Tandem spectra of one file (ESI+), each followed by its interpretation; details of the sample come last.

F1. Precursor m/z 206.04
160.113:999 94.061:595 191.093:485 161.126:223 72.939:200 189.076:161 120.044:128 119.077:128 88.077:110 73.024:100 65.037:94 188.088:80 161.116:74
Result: Likely inorganic or metal-containing ion. A better scan would help confirm this. The spectrum may be mixed. Eluted at 151 s.

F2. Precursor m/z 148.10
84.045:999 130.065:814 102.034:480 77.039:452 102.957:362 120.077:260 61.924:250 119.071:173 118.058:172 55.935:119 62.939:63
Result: Likely inorganic or metal-containing ion. A better scan would help confirm this. Eluted at 151 s.

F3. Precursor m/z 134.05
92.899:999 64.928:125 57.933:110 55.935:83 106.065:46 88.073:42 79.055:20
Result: Likely inorganic or metal-containing ion. Eluted at 151 s.

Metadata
Source: Mus musculus
Mass spectrometer: ABI Sciex 5600 TripleTOF
Genotype: Ahr heterozygous (Ahr+/-)
Treatment: none (chow diet)
Material: serum
This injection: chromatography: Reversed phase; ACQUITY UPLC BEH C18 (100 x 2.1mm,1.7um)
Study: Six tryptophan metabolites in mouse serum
